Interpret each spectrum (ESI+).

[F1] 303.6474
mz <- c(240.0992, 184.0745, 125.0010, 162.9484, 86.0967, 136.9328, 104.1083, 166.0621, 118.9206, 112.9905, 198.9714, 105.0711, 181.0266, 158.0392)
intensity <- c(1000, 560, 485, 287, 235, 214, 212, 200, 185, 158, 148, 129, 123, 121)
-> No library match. No formula scored well. Low-mass fragments fit 86.0967 C5H12N+. Elutes at 8.1 min.

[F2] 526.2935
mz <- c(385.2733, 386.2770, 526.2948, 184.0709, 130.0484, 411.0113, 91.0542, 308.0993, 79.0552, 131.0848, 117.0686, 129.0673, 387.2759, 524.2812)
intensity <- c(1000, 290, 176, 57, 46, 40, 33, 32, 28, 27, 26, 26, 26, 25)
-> Ion formula C27H45NO7P+; adduct and structure open. Likely class: Glycerophospholipids. This scan alone may not settle the call. (p = 0.93). Elutes at 8.1 min.
Fragment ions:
- 385.2733 = C25H37O3+
- 526.2948 = precursor

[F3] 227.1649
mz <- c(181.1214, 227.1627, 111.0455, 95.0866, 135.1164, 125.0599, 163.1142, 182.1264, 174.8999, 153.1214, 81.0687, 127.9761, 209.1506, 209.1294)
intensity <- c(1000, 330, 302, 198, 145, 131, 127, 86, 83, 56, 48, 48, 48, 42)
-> Best ion formula, uncertain: C13H23O3+. This spectrum alone may not be enough to confirm it. (p = 0.73). Elutes at 8.2 min.
Fragment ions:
- 125.0599 = C7H9O2+
- 135.1164 = C10H15+ (C3H8O3 lost)
- 181.1214 = C11H17O2+ (C2H6O lost)
- 227.1627 = precursor

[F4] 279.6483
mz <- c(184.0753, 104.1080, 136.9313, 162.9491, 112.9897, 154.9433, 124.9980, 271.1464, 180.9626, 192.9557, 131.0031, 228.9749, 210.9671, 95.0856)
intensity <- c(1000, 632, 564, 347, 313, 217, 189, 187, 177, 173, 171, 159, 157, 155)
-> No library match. No formula scored well. Elutes at 8.2 min.

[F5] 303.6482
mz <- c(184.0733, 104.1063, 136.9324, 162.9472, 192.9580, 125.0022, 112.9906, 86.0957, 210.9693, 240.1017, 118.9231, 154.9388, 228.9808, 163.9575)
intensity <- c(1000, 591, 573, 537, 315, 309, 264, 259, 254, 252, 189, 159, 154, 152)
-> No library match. No formula scored well. Low-mass fragments fit 86.0957 C5H12N+. Elutes at 8.2 min.

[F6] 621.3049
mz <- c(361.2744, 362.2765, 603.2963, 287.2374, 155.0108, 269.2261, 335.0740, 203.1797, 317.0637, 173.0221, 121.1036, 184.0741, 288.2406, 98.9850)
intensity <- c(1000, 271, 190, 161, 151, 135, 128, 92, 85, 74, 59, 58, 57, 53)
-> Likely the lipid LPI 20:4 (C29H49O12P, [M+H]+). (p = 0.87). Elutes at 8.3 min.
Fragment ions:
- 98.9850 = H4O4P+
- 155.0108 = C3H8O5P+
- 203.1797 = C15H23+
- 269.2261 = C20H29+
- 287.2374 = C20H31O+
- 317.0637 = C9H18O10P+
- 335.0740 = C9H20O11P+
- 361.2744 = C23H37O3+

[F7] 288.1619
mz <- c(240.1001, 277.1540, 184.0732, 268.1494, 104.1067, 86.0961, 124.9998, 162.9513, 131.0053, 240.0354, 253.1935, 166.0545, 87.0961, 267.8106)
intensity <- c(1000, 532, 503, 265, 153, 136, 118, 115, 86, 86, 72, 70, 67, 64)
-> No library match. No formula scored well. Low-mass fragments fit 104.1067 C5H14NO+, 86.0961 C5H12N+. Elutes at 8.3 min.

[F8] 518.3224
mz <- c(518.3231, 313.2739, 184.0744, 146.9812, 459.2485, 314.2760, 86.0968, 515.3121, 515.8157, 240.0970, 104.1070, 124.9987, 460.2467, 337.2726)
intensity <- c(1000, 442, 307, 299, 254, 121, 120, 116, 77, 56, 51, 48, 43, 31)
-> Likely the lipid LPC 16:0 (C24H50NO7P, [M+Na]+). (p = 0.83). Elutes at 8.4 min.
Fragment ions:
- 86.0968 = C5H12N+
- 104.1070 = C5H14NO+
- 146.9812 = C2H5NaO4P+
- 313.2739 = C19H37O3+
- 459.2485 = C21H41NaO7P+ (C3H9N lost)
- 518.3231 = precursor

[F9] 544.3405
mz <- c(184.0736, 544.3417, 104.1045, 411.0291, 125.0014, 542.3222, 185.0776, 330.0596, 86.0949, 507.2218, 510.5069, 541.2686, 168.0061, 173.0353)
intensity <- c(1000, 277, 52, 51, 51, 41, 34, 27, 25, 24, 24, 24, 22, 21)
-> A weak lead: LPC 20:4, C28H50NO7P, [M+H]+. This scan alone may not settle the call. (p = 0.67). Elutes at 8.4 min.
Fragment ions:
- 184.0736 = C5H15NO4P+
- 544.3417 = precursor

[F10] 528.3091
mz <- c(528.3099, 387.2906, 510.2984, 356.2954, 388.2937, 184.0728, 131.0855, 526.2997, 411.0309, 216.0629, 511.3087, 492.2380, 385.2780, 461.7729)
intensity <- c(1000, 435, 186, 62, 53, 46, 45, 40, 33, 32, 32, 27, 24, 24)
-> Best ion formula, uncertain: C27H47NO7P+. Likely class: Glycerophospholipids. This scan alone may not settle the call. (p = 0.86). Elutes at 8.4 min.
Fragment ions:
- 131.0855 = C10H11+
- 184.0728 = C5H15NO4P+
- 216.0629 = C5H15NO6P+
- 356.2954 = C24H38NO+
- 387.2906 = C25H39O3+
- 510.2984 = C27H45NO6P+ (H2O lost)
- 528.3099 = precursor

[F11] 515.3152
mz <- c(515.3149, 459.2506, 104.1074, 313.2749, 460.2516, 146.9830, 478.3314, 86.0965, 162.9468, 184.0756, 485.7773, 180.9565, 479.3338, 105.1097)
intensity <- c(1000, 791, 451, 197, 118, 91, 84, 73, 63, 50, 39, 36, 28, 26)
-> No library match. No formula scored well. Losses from the precursor: C4H8 to 459.2506. Low-mass fragments fit 104.1074 C5H14NO+, 86.0965 C5H12N+. Elutes at 8.5 min.

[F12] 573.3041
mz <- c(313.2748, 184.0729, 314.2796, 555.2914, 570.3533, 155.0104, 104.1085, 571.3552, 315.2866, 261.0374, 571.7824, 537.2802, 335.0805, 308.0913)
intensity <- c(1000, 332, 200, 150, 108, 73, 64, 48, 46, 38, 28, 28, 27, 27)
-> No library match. No formula scored well. Losses from the precursor: H2O to 555.2914. Elutes at 8.5 min.

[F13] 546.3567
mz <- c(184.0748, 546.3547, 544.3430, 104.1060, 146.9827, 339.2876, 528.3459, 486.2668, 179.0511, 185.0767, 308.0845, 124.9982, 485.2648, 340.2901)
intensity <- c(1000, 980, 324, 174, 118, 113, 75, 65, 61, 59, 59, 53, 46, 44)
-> Likely the lipid LPC 20:3 (C28H52NO7P, [M+H]+). (p = 0.74). Elutes at 8.5 min.
Fragment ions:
- 104.1060 = C5H14NO+
- 184.0748 = C12H10NO+
- 528.3459 = C28H51NO6P+ (H2O lost)
- 546.3547 = precursor

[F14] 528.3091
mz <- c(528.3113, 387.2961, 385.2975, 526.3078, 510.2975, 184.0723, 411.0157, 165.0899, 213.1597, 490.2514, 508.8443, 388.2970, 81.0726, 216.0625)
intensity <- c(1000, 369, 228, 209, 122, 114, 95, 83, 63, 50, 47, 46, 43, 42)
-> Best ion formula, uncertain: C27H47NO7P+. Elutes at 8.6 min.

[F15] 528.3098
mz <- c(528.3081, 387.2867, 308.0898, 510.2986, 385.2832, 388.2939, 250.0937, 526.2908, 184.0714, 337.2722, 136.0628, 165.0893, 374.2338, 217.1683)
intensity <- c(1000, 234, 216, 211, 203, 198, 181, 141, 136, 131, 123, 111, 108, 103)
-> Best ion formula, uncertain: C27H47NO7P+. This scan alone may not settle the call. Elutes at 8.6 min.

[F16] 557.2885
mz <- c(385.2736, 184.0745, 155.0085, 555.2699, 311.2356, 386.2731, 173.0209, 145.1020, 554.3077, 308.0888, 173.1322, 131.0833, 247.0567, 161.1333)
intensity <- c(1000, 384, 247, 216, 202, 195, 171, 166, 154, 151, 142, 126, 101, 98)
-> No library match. No formula scored well. Low-mass fragments fit 173.1322 C13H17+, 161.1333 C12H17+, 145.1020 C11H13+. Elutes at 8.6 min.

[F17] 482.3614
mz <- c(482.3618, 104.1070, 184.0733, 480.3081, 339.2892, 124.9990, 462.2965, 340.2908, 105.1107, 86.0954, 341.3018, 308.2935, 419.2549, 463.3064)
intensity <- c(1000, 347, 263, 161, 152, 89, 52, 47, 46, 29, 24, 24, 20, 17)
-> Likely the lipid LPC O-16:0 (C24H52NO6P, [M+H]+). This scan alone may not settle the call. (p = 0.71). Elutes at 8.7 min.
Fragment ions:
- 104.1070 = C5H14NO+
- 124.9990 = C2H6O4P+
- 184.0733 = C5H15NO4P+
- 339.2892 = C21H39O3+
- 482.3618 = precursor

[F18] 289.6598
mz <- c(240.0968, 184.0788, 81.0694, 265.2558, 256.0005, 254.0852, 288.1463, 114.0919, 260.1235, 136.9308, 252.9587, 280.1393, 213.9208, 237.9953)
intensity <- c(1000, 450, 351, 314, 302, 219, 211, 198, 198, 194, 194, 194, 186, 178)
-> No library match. No formula scored well. Low-mass fragments fit 81.0694 C6H9+. Elutes at 8.7 min.

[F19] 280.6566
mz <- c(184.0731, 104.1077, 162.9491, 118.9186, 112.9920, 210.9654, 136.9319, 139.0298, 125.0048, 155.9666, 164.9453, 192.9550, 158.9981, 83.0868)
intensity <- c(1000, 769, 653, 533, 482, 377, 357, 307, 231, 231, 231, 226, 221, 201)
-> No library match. No formula scored well. Elutes at 8.7 min.

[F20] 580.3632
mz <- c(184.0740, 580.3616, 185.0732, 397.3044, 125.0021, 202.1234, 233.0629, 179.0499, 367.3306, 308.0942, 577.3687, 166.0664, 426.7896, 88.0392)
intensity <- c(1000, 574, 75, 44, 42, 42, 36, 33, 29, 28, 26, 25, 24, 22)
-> A weak lead: PC 20:1;O, C28H55NO9P, [M]+. (p = 0.70). Elutes at 8.8 min.
Fragment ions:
- 184.0740 = C5H15NO4P+
- 202.1234 = C13H16NO+
- 580.3616 = precursor

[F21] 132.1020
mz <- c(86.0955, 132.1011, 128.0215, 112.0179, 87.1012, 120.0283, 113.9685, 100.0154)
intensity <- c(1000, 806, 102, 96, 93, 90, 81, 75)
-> Likely formula C6H13NO2 ([M+H]+, ion C6H14NO2+). Likely class: Carboxylic acids and derivatives. This scan alone may not settle the call. (p = 0.92). Elutes at 8.9 min.
Structure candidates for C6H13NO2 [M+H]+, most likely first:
- Leucine, CC(C)CC(N)C(=O)O 10%
- Isoleucine, CCC(C)C(N)C(=O)O 4%
- something else 86%
Fragment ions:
- 86.0955 = C5H12N+ (CH2O2 lost)
- 132.1011 = precursor

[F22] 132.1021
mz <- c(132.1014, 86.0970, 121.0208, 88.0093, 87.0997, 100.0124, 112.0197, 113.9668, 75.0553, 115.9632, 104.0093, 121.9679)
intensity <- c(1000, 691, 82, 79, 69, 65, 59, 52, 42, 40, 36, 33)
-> [M+H]+ of C6H13NO2; a weak lead is Leucine, CC(C)CC(N)C(=O)O or something close to it. Likely class: Carboxylic acids and derivatives. This scan alone may not settle the call. (p = 0.59). Elutes at 8.9 min.
Structure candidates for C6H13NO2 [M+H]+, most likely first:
- Leucine, CC(C)CC(N)C(=O)O 59%
- Isoleucine, CCC(C)C(N)C(=O)O 5%
- something else 36%
Fragment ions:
- 86.0970 = C5H12N+ (CH2O2 lost)
- 132.1014 = precursor

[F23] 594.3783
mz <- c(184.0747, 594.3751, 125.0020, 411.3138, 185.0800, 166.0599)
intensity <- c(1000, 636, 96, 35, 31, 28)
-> Best ion formula, uncertain: C29H57NO9P+. This scan alone may not settle the call. Elutes at 9.0 min.

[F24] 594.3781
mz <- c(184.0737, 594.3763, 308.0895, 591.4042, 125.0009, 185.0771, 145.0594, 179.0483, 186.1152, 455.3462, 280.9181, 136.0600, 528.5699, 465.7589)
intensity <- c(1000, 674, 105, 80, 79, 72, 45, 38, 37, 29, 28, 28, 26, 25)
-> A weak lead: PC 21:1;O, C29H56NO9P, [M+H]+. (p = 0.62). Elutes at 9.0 min.
Fragment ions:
- 184.0737 = C5H15NO4P+
- 308.0895 = C11H19NO7P+
- 594.3763 = precursor

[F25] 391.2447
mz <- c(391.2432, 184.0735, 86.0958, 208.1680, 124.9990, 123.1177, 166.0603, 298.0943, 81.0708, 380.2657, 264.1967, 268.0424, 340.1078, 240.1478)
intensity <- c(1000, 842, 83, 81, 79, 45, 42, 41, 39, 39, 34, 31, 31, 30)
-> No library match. No formula scored well. Low-mass fragments fit 166.0603 C7H8N3O2+, 86.0958 C5H12N+. Elutes at 9.0 min.

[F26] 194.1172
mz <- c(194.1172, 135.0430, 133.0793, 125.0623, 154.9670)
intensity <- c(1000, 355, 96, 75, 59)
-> Ion formula C11H16NO2+; adduct and structure open. This scan alone may not settle the call. Elutes at 9.1 min.

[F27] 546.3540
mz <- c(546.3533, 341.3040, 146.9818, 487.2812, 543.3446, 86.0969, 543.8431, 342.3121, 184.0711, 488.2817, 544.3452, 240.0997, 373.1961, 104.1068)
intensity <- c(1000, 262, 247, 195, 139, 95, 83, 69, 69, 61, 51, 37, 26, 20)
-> Likely the lipid LPC 18:0 (C26H54NO7P, [M+Na]+). (p = 0.74). Elutes at 9.1 min.
Fragment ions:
- 86.0969 = C5H12N+
- 104.1068 = C5H14NO+
- 146.9818 = C2H5NaO4P+
- 341.3040 = C21H41O3+
- 487.2812 = C23H45NaO7P+ (C3H9N lost)
- 546.3533 = precursor

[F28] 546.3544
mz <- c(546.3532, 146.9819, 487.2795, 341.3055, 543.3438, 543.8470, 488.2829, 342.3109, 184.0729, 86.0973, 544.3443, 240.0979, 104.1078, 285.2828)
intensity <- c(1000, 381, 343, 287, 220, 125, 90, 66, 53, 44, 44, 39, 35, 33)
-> Likely the lipid LPC 18:0 (C26H54NO7P, [M+Na]+). (p = 0.75). Elutes at 9.1 min.
Fragment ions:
- 86.0973 = C5H12N+
- 104.1078 = C5H14NO+
- 146.9819 = C2H5NaO4P+
- 341.3055 = C21H41O3+
- 487.2795 = C23H45NaO7P+ (C3H9N lost)
- 546.3532 = precursor

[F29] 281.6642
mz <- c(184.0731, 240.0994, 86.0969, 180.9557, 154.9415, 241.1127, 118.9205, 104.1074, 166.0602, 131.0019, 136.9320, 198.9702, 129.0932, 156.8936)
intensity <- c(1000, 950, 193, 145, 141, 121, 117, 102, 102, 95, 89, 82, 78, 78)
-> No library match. No formula scored well. Elutes at 9.1 min.

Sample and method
Organism: Mus musculus
Mass spectrometer: Bruker impact HD (Q-TOF)
Study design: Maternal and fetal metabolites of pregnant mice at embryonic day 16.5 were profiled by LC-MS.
Time: embryonic day 16.5
Dataset: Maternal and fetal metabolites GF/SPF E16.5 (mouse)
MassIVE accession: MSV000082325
